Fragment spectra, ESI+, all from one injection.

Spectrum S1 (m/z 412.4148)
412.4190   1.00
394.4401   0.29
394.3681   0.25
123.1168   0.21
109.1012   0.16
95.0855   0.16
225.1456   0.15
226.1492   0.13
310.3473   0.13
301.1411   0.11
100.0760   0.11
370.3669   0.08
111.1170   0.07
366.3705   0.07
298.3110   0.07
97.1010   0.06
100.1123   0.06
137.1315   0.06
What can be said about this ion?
Precursor loses C3H6 to 370.3669. Fragments with one fitting formula: 123.1168 C9H15+, 111.1170 C8H15+, 109.1012 C8H13+, 100.1123 C6H14N+, 97.1010 C7H13+, 95.0855 C7H11+. It comes off at 31.2 min.

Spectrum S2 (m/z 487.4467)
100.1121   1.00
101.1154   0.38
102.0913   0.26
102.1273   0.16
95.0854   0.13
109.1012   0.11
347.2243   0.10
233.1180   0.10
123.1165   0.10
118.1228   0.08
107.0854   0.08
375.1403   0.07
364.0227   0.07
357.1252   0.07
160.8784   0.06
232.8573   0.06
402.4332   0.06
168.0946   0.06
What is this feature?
Fragments with one fitting formula: 123.1165 C9H15+, 118.1228 C6H16NO+, 109.1012 C8H13+, 107.0854 C8H11+, 102.1273 C6H16N+, 100.1121 C6H14N+, 95.0854 C7H11+. It comes off at 29.6 min.

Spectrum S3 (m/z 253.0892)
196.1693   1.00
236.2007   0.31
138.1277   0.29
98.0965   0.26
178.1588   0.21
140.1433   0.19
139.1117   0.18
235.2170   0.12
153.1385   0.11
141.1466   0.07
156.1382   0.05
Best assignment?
No confident match or formula. It comes off at 29.9 min.

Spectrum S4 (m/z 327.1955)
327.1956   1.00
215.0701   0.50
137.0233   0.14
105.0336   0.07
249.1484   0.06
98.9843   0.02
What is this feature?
[M+H]+ of C21H26O3, probably Octabenzone, CCCCCCCCOc1ccc(C(=O)c2ccccc2)c(O)c1. Likely class: Benzene and substituted derivatives. It comes off at 30.4 min.
Candidates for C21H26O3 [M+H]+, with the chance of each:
- 0.79 Octabenzone, CCCCCCCCOc1ccc(C(=O)c2ccccc2)c(O)c1
- 0.21 not listed
Peaks:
- m/z 105.0336 C7H5O+ benzoyl
- m/z 137.0233 C7H5O3+
- m/z 215.0701 C13H11O3+ (piece *Oc1ccc(C(=O)c2ccccc2)c(O)c1)
- m/z 249.1484 C15H21O3+ loss of C6H6
- m/z 327.1956 precursor

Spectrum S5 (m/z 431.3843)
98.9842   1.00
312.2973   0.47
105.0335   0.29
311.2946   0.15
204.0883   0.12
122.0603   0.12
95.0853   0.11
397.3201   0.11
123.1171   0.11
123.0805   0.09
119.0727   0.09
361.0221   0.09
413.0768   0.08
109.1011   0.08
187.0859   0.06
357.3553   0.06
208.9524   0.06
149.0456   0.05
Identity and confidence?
Fragments with one fitting formula: 123.1171 C9H15+, 109.1011 C8H13+, 95.0853 C7H11+. It comes off at 29.6 min.

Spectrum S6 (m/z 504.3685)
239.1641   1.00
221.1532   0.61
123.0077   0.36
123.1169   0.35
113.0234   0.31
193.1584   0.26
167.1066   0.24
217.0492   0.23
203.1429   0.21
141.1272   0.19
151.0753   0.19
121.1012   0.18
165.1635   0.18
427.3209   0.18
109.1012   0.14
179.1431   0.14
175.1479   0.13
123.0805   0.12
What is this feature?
Ion formula probably C30H50NO5+. It comes off at 30.8 min.
Peaks:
- m/z 109.1012 C8H13+
- m/z 113.0234 C5H5O3+
- m/z 121.1012 C9H13+
- m/z 123.0805 C8H11O+
- m/z 123.1169 C9H15+
- m/z 141.1272 C9H17O+
- m/z 151.0753 C9H11O2+
- m/z 165.1635 C12H21+
- m/z 167.1066 C10H15O2+
- m/z 175.1479 C13H19+
- m/z 179.1431 C12H19O+
- m/z 193.1584 C13H21O+
- m/z 203.1429 C14H19O+
- m/z 217.0492 C12H9O4+
- m/z 221.1532 C14H21O2+
- m/z 239.1641 C14H23O3+
- m/z 427.3209 C28H43O3+ loss of C2H7NO2

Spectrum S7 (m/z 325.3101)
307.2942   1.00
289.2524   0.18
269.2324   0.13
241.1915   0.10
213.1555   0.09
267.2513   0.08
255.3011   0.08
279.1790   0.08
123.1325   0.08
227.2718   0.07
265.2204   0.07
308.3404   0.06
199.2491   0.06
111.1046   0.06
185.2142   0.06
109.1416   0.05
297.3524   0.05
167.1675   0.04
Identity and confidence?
The ion is C21H41O2+. A better scan would help confirm this. Some main peaks are unassigned, so the spectrum may be mixed. It comes off at 31.3 min.

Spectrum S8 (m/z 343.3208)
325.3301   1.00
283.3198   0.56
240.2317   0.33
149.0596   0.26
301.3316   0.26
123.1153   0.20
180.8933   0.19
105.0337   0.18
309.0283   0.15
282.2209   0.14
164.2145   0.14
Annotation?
Ion formula probably C21H43O3+. A better scan would help confirm this. It comes off at 31.0 min.

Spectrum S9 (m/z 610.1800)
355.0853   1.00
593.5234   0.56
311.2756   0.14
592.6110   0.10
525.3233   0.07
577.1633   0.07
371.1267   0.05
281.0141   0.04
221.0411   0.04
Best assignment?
Likely siloxane background ion. A better scan would help confirm this. It comes off at 31.4 min.

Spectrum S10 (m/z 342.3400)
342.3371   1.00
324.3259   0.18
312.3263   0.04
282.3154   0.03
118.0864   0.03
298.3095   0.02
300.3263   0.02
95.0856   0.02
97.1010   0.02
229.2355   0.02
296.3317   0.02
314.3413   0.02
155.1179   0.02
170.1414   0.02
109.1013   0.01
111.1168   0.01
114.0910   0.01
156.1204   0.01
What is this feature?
Fragments with one fitting formula: 118.0864 C5H12NO2+, 111.1168 C8H15+, 109.1013 C8H13+, 97.1010 C7H13+, 95.0856 C7H11+. It comes off at 31.6 min.

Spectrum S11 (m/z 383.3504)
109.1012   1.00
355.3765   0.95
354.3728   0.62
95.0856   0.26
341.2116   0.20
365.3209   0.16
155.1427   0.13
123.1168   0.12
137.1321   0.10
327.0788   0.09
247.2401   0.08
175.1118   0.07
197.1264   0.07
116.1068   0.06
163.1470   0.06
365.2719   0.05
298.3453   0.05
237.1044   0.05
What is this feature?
Fragments with one fitting formula: 137.1321 C10H17+, 123.1168 C9H15+, 109.1012 C8H13+, 95.0856 C7H11+. It comes off at 31.8 min.

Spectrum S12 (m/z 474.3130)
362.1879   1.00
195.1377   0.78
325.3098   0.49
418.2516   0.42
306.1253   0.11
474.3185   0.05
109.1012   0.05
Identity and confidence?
Candidate ion formulas, none certain: C28H45NO3P+ (92% of fragment height). Precursor loses C4H8 to 418.2516. It comes off at 31.7 min.

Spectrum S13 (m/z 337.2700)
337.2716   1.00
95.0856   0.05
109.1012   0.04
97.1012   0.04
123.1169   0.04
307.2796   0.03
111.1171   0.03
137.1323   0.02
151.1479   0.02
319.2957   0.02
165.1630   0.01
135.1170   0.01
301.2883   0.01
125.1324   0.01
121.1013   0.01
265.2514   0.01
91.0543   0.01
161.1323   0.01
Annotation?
Fragments with one fitting formula: 137.1323 C10H17+, 135.1170 C10H15+, 125.1324 C9H17+, 123.1169 C9H15+, 121.1013 C9H13+, 111.1171 C8H15+, 109.1012 C8H13+, 97.1012 C7H13+, 95.0856 C7H11+, 91.0543 C7H7+. Possible markers: 91.0543 (benzyl or tropylium). It comes off at 30.2 min.

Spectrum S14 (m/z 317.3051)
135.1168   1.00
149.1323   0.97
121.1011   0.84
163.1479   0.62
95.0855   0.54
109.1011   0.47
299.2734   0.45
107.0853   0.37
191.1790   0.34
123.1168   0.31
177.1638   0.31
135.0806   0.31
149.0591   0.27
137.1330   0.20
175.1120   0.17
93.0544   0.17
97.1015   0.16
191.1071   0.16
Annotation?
A weak lead: MG O-16:0, C19H40O3, [M+H]+. It comes off at 30.1 min.
Peaks:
- m/z 93.0544 C3H9O3+
- m/z 95.0855 C7H11+
- m/z 97.1015 C7H13+
- m/z 107.0853 C8H11+
- m/z 109.1011 C8H13+
- m/z 121.1011 C9H13+
- m/z 123.1168 C9H15+
- m/z 135.1168 C10H15+
- m/z 137.1330 C10H17+
- m/z 149.1323 C11H17+
- m/z 163.1479 C12H19+

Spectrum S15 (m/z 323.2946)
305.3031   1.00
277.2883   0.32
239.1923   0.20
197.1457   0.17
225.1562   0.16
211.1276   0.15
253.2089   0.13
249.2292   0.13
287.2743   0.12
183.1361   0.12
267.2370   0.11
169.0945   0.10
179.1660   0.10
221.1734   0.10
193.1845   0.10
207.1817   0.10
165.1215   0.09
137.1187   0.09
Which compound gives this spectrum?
Ion formula probably C21H39O2+. Some main peaks are unassigned, so the spectrum may be mixed. It comes off at 29.8 min.

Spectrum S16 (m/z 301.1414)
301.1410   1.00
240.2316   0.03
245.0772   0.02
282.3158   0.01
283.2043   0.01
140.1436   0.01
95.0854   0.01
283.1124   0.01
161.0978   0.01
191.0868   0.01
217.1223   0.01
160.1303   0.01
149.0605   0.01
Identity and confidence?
Ion formula probably C16H22NaO4+. A better scan would help confirm this. It comes off at 31.6 min.

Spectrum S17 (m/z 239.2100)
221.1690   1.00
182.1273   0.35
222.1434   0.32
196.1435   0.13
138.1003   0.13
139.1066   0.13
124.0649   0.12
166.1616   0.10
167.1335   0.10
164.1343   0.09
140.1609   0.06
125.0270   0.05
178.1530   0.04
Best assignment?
The ion is C14H27N2O+. A better scan would help confirm this. Some main peaks are unassigned, so the spectrum may be mixed. It comes off at 31.2 min.

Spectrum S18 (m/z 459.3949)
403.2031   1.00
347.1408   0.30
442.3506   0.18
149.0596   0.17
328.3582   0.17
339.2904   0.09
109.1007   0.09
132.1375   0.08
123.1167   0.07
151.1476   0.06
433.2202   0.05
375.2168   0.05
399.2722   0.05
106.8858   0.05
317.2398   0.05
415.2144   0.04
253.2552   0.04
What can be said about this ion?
Fragments with one fitting formula: 151.1476 C11H19+, 132.1375 C7H18NO+, 123.1167 C9H15+, 109.1007 C8H13+. It comes off at 30.5 min.

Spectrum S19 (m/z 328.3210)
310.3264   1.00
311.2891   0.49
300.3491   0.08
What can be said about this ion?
Ion formula probably C20H42NO2+. Some main peaks are unassigned, so the spectrum may be mixed. It comes off at 29.8 min.

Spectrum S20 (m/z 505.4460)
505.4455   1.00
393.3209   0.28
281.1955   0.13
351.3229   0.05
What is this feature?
Candidate ion formulas, none certain: C29H61O6+ (62% of fragment height). It comes off at 30.0 min.

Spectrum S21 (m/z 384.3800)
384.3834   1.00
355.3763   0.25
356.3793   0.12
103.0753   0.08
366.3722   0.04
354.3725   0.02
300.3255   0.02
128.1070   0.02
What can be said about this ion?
Ion formula probably C24H50NO2+. It comes off at 30.0 min.

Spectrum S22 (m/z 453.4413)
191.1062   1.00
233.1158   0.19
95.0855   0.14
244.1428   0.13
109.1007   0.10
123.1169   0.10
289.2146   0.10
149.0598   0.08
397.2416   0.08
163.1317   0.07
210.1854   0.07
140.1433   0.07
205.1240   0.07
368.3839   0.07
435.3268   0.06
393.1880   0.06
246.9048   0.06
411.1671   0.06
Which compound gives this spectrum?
Candidate ion formulas, none certain: C28H57N2O2+ (47% of fragment height). Fragments with one fitting formula: 163.1317 C8H19O3+, 140.1433 C9H18N+, 123.1169 C9H15+, 109.1007 C8H13+, 95.0855 C7H11+. It comes off at 31.1 min.

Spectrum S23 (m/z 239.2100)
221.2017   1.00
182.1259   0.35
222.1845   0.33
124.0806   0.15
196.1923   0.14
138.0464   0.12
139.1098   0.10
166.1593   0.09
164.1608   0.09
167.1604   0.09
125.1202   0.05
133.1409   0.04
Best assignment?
The ion is C14H27N2O+. A better scan would help confirm this. It comes off at 30.0 min.
Peaks:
- m/z 166.1593 C11H20N+ loss of C3H7NO
- m/z 221.2017 C14H25N2+ loss of H2O
- m/z 222.1845 C14H24NO+ loss of NH3

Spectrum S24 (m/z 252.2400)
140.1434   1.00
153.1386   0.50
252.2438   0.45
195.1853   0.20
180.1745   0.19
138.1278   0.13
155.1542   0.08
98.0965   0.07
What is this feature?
Unassigned. It comes off at 29.9 min.

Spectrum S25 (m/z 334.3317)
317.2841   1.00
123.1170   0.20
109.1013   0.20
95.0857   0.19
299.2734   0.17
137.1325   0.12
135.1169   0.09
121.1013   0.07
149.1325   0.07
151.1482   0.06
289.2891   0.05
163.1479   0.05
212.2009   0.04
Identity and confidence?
Fragments with one fitting formula: 123.1170 C9H15+, 121.1013 C9H13+, 109.1013 C8H13+, 95.0857 C7H11+. It comes off at 30.2 min.

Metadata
Organism or sample type: Homo sapiens
Mass spectrometer: LTQ Orbitrap Velos
Study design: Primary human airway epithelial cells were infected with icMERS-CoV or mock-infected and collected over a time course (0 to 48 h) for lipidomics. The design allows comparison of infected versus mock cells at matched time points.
Time: 36 h
Method: lipidomics, positive mode, LTQ Orbitrap Velos, HSS T3 column
Material: primary human airway epithelial cells
Treatment: mock infection
Extract: MPLEx chloroform/methanol, organic phase
Project: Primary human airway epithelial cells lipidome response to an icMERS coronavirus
